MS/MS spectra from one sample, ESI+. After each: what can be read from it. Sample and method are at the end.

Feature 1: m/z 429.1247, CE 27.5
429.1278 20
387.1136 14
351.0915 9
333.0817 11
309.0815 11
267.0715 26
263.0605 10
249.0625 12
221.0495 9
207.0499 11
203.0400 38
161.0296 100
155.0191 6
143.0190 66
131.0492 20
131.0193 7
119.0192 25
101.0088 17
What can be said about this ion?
Losses from the precursor: C2H2O to 387.1136, C6H10O5 to 267.0715, C6H12O6 to 249.0625. Formula: undetermined. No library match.

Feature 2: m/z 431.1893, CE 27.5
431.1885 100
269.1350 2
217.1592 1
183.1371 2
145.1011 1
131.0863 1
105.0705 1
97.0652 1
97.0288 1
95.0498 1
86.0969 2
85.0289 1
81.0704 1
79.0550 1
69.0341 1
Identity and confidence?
Low-mass fragments fit 145.1011 C11H13+, 97.0652 C6H9O+, 97.0288 C5H5O2+, 86.0969 C5H12N+, 85.0289 C4H5O2+, 81.0704 C6H9+. Possible markers: 86.0969 (leucine or isoleucine immonium). Formula: undetermined. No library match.

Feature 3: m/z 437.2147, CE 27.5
437.2148 100 precursor
403.2108 7
385.2007 18
370.1782 7
275.1617 43 C15H24NaO3+
217.1223 3 C14H17O2+
203.1064 4 C13H15O2+
203.0526 22 C6H12NaO6+
201.0370 10 C6H10NaO6+
181.0859 39 C10H13O3+
177.0912 6 C11H13O2+
166.0624 5
165.0913 3 C10H13O2+
163.0750 3 C10H11O2+
151.0754 66 C9H11O2+
148.0519 4
136.0523 4
107.0496 3 C7H7O+
Identity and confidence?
Likely formula C21H34O8 ([M+Na]+, ion C21H34NaO8+).

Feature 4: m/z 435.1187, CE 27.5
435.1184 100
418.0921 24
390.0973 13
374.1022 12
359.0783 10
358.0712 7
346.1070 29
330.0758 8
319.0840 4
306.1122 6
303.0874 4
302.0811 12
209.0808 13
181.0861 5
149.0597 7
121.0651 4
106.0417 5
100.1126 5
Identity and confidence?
Losses from the precursor: NH3 to 418.0921, CH3NO to 390.0973. Ranked ion formulas (unconfirmed): C23H19N2O7+ (score 0.84, explains 100%); C15H23N4O9S+ (score 0.14, explains 96%). Under C23H19N2O7+: assigned ions: 418.0921 C23H16NO7+, 390.0973 C22H16NO6+, 374.1022 C22H16NO5+, 358.0712 C21H12NO5+, 346.1070 C21H16NO4+, 330.0758 C20H12NO4+, 306.1122 C19H16NO3+, 302.0811 C19H12NO3+, 209.0808 C11H13O4+, 149.0597 C9H9O2+, 121.0651 C8H9O+. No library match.

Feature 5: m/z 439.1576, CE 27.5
439.1573 100 precursor
277.1053 1 C13H18NaO5+
259.0792 1 C9H16NaO7+
243.0836 1 C9H16NaO6+
202.0602 4 C10H11NaO3+•
201.0380 1 C6H10NaO6+
185.0421 4 C6H10NaO5+
157.0472 1 C5H10NaO4+
126.0288 1
113.0212 2 C3H6NaO3+
112.0132 1
96.0187 1
95.0108 2 C3H4NaO2+
84.0188 1
What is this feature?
[M+Na]+ of C19H28O10; a weak lead is COc1cc(C=CCO)ccc1OC(CO)COC1OC(CO)C(O)C(O)C1O or something close to it.
Possible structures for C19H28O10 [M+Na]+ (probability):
  0.40 COc1cc(C=CCO)ccc1OC(CO)COC1OC(CO)C(O)C(O)C1O
  0.60 something else

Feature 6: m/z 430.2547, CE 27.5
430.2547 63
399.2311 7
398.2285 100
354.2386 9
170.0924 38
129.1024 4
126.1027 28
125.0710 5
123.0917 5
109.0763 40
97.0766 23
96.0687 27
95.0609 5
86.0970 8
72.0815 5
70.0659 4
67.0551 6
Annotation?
Losses from the precursor: CH4O to 398.2285. Ranked ion formulas (unconfirmed): C20H36N3O7+ (score 0.58, explains 83%). Top candidate: [M+H]+ of C20H35N3O7. Under C20H36N3O7+: assigned ions: 398.2285 C19H32N3O6+, 354.2386 C18H32N3O4+, 170.0924 C7H12N3O2+, 129.1024 C6H13N2O+, 126.1027 C6H12N3+, 125.0710 C6H9N2O+, 123.0917 C7H11N2+, 109.0763 C6H9N2+, 97.0766 C5H9N2+, 95.0609 C5H7N2+, 86.0970 C5H12N+, 72.0815 C4H10N+, 70.0659 C4H8N+, 67.0551 C5H7+. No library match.

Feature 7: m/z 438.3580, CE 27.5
275.2007 62
239.1495 82
181.1233 17 C11H17O2+
147.1168 15 C11H15+
133.0858 56
123.1176 15 C9H15+
119.0859 28 C9H11+
107.0855 21 C8H11+
105.0703 25 C8H9+
95.0861 19 C7H11+
93.0705 28 C7H9+
91.0549 28 C7H7+
89.0604 100
81.0705 62 C6H9+
79.0549 36 C6H7+
69.0708 67 C5H9+
67.0549 38 C5H7+
55.0551 33 C4H7+
Identity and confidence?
Likely formula C26H44O4 ([M+NH4]+, ion C26H48NO4+).

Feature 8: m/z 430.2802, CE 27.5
430.2783 63 precursor
412.2689 28 C22H38NO6+ loss of H2O
288.1805 100 C14H26NO5+
258.1700 25 C13H24NO4+
252.1595 32 C14H22NO3+
250.2534 8 C17H32N+
233.1202 39 C17H15N+•
184.1334 9 C10H18NO2+
149.0961 17 C10H13O+
126.0552 16 C6H8NO2+
121.1014 9 C9H13+
111.1173 10 C8H15+
98.0606 79 C5H8NO+
93.0705 13 C7H9+
87.0447 23 C4H7O2+
86.0607 34 C4H8NO+
81.0705 11 C6H9+
69.0707 45 C5H9+
Identity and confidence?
Likely formula C22H39NO7 ([M+H]+, ion C22H40NO7+).

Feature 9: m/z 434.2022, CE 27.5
164.0918 7 C6H14NO4+
147.0652 25 C6H11O4+
137.0595 5 C8H9O2+
129.0547 47 C6H9O3+
127.0391 4 C6H7O3+
111.0444 6 C6H7O2+
107.0496 15 C7H7O+
97.0289 7 C5H5O2+
91.0548 21 C7H7+
85.0290 100 C4H5O2+
83.0498 8 C5H7O+
75.0447 5 C3H7O2+
71.0499 73 C4H7O+
57.0343 10 C3H5O+
Which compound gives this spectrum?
[M+NH4]+ of C19H28O10; a weak lead is CC1OC(OC2C(OCc3ccccc3)OC(CO)C(O)C2O)C(O)C(O)C1O or something close to it. Class: Organooxygen compounds.
Possible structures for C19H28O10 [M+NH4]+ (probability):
  0.15 hydrangeifolin I, CC1OC(OCC2OC(OCc3ccccc3)C(O)C(O)C2O)C(O)C(O)C1O
  0.12 CC1OC(OC2C(OCc3ccccc3)OC(CO)C(O)C2O)C(O)C(O)C1O
  0.73 something else

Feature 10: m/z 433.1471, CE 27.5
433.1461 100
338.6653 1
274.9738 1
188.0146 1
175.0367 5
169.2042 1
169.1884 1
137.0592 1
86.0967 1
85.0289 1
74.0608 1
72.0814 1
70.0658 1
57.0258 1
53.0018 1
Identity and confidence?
Low-mass fragments fit 86.0967 C5H12N+, 85.0289 C4H5O2+. Possible markers: 86.0967 (leucine or isoleucine immonium). Formula: undetermined. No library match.

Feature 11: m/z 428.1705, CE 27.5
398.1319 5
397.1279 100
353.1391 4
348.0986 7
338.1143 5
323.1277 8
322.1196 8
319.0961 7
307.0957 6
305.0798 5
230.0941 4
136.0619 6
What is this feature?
Losses from the precursor: CH5N to 397.1279. Low-mass fragments fit 136.0619 C5H6N5+. Formula: undetermined. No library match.

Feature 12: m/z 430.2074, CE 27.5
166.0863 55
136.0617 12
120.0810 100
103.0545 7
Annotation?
Low-mass fragments fit 136.0617 C5H6N5+, 120.0810 C8H10N+, 103.0545 C8H7+. Possible markers: 120.0810 (phenylalanine immonium). Formula: undetermined. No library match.

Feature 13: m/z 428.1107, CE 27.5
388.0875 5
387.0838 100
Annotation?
Ranked ion formulas (unconfirmed): C19H23ClNO8+ (score 0.15, explains 59%); C18H23NO9P+ (score 0.11, explains 59%). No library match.

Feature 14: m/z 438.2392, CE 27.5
438.2390 63 precursor
292.2021 8 C16H26N3O2+
218.1175 5 C13H16NO2+
204.1021 48 C12H14NO2+
147.0441 100 C9H7O2+
136.0758 13 C8H10NO+
136.0619 13
119.0495 16 C8H7O+
91.0548 5 C7H7+
72.0816 6 C4H10N+
Which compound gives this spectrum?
Tentatively Dicoumaroyl Spermidine, O=C(C=Cc1ccc(O)cc1)NCCCCNCCCNC(=O)C=Cc1ccc(O)cc1 (C25H31N3O4, [M+H]+).
Possible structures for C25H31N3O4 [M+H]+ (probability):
  0.51 Dicoumaroyl Spermidine, O=C(C=Cc1ccc(O)cc1)NCCCCNCCCNC(=O)C=Cc1ccc(O)cc1
  0.09 O=C1CC(c2ccc(O)cc2)NCCCN(C(=O)C=Cc2ccc(O)cc2)CCCCN1
  0.03 O=C1CC(c2ccc(O)cc2)NCCCCN(C(=O)C=Cc2ccc(O)cc2)CCCN1 (in silico)
  0.37 something else

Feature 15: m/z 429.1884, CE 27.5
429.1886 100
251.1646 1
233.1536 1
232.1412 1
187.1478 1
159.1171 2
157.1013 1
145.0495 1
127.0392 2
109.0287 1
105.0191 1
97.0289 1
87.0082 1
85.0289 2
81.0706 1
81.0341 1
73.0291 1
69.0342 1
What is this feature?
Low-mass fragments fit 159.1171 C12H15+, 157.1013 C12H13+, 145.0495 C6H9O4+, 127.0392 C6H7O3+, 109.0287 C6H5O2+, 97.0289 C5H5O2+, 87.0082 C3H3O3+, 85.0289 C4H5O2+, 81.0341 C5H5O+. Ranked ion formulas (unconfirmed): C22H30NaO7+ (score 0.17, explains 75%). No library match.

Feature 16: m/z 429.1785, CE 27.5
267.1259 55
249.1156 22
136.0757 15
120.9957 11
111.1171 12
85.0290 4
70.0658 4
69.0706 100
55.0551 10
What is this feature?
Losses from the precursor: C6H10O5 to 267.1259, C6H12O6 to 249.1156. Low-mass fragments fit 136.0757 C8H10NO+, 111.1171 C8H15+. Formula: undetermined. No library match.

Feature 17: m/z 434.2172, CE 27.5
417.1907 24 C23H29O7+ loss of NH3
399.1800 37 C23H27O6+ loss of H2O + NH3
381.1697 6 C23H25O5+ loss of 2 H2O + NH3
367.1541 9 C22H23O5+ loss of CH9NO2
349.1436 5 C22H21O4+ loss of CH11NO3
339.1584 4 C21H23O4+ loss of C2H9NO3
207.1016 21 C12H15O3+
181.0859 56 C10H13O3+
179.0701 7 C10H11O3+
177.0910 12 C11H13O2+
176.0832 12 C11H12O2+•
166.0624 5
151.0753 100 C9H11O2+
148.0516 6
136.0520 4
107.0493 5 C7H7O+
Which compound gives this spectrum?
Tentatively COc1ccc(CC2C(=O)OCC2Cc2cc(OC)c(OC)c(OC)c2)cc1OC (C23H28O7, [M+NH4]+). Class: Furanoid lignans.
Possible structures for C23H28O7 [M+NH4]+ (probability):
  0.54 COc1ccc(CC2C(=O)OCC2Cc2cc(OC)c(OC)c(OC)c2)cc1OC
  0.46 something else

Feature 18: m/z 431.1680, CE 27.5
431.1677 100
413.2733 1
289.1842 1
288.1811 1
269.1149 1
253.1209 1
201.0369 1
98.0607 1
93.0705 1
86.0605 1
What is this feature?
Tentative composition C21H28NaO8+.

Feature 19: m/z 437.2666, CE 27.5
325.2736 43 C20H37O3+
239.1497 7
169.0260 100 C4H10O5P+
135.1168 5 C10H15+
133.0859 6 C6H13O3+
121.1011 6 C9H13+
113.0001 87 CH6O4P+
95.0860 11 C7H11+
93.0704 7 C7H9+
89.0603 9 C4H9O2+
83.0862 11 C6H11+
81.0705 13 C6H9+
79.0548 6 C6H7+
69.0706 16 C5H9+
67.0550 9 C5H7+
57.0706 8 C4H9+
57.0343 6 C3H5O+
55.0551 12 C4H7+
Identity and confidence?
Likely formula C21H41O7P ([M+H]+, ion C21H42O7P+). Class: Glycerophospholipids.
Possible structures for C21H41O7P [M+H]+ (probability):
  0.16 CCCCCCCC=CCCCCCCCC(=O)OCC(O)COP(=O)(O)OC (in silico)
  0.84 something else

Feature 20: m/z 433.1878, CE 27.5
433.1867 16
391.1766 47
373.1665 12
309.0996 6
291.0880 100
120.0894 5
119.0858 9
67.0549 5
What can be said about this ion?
Losses from the precursor: C2H2O to 391.1766, C2H4O2 to 373.1665. Low-mass fragments fit 119.0858 C9H11+. Ranked ion formulas (unconfirmed): C24H25N4O4+ (score 0.08, explains 73%). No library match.

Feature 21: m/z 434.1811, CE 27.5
434.1807 89 precursor
272.1280 25 C16H18NO3+
255.1015 35 C16H15O3+
164.0708 6 C9H10NO2+
161.0597 27 C10H9O2+
145.0648 11 C10H9O+
143.0491 11 C10H7O+
127.0389 5 C6H7O3+
123.0442 14 C7H7O2+
115.0545 5 C9H7+
107.0495 100 C7H7O+
97.0290 7 C5H5O2+
85.0290 13 C4H5O2+
69.0343 6 C4H5O+
61.0293 4 C2H5O2+
What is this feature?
[M+H]+ of C22H27NO8; a weak lead is OCC1OC(Oc2ccc(CC3NCCc4cc(O)c(O)cc43)cc2)C(O)C(O)C1O or something close to it. Class: Isoquinolines and derivatives.
Possible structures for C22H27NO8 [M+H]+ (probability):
  0.52 OCC1OC(Oc2ccc(CC3NCCc4cc(O)c(O)cc43)cc2)C(O)C(O)C1O
  0.48 something else

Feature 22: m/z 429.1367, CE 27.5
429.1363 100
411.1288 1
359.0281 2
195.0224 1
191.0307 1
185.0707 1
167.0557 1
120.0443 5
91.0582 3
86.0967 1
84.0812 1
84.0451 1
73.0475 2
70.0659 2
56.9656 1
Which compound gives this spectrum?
Low-mass fragments fit 86.0967 C5H12N+, 84.0812 C5H10N+. Possible markers: 86.0967 (leucine or isoleucine immonium), 84.0812 (lysine or pipecolate immonium). Formula: undetermined. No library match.

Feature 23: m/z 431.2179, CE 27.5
431.2189 40 precursor
413.2058 25
221.0920 55 C11H13N2O3+
211.1330 71 C12H19O3+
203.0816 100 C11H11N2O2+
193.1224 34 C12H17O2+
175.0867 58 C10H11N2O+
158.0601 43 C10H8NO+
157.0761 47 C10H9N2+
132.0444 16 C8H6NO+
130.0652 47 C9H8N+
95.0497 12 C6H7O+
91.0548 13 C7H7+
83.0862 18 C6H11+
81.0706 13 C6H9+
81.0342 42 C5H5O+
79.0549 11 C6H7+
55.0551 12 C4H7+
Which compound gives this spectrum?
Tentative composition C23H31N2O6+.

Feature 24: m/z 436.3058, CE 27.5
436.3058 100 precursor
256.2634 44 C16H34NO+
207.0651 78 C11H11O4+
163.0389 70 C9H7O3+
135.0439 4 C8H7O2+
102.0918 16 C5H12NO+
88.0763 20 C4H10NO+
70.0659 16 C4H8N+
57.0707 7 C4H9+
Identity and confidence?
Likely formula C25H41NO5 ([M+H]+, ion C25H42NO5+).
Possible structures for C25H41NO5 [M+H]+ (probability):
  0.16 CCCCCCCCCCCCN(CCO)CCOC(=O)c1ccc(C(=O)OC)cc1 (in silico)
  0.84 something else

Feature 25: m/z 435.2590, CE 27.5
219.1746 33 C15H23O+
159.1018 78 C8H15O3+
141.0913 30 C8H13O2+
135.1169 67 C10H15+
133.1014 46 C10H13+
123.0807 39 C8H11O+
121.1013 32 C9H13+
119.0858 39 C9H11+
107.0859 72 C8H11+
105.0704 56 C8H9+
95.0860 68 C7H11+
93.0705 100 C7H9+
91.0547 34 C7H7+
85.0654 36 C5H9O+
85.0290 50 C4H5O2+
81.0705 81 C6H9+
79.0549 32 C6H7+
67.0550 30 C5H7+
Annotation?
Tentative composition C21H39O9+.

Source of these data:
Species named by the depositors: Rostellularia procumbens
Instrument: Q Exactive
Project: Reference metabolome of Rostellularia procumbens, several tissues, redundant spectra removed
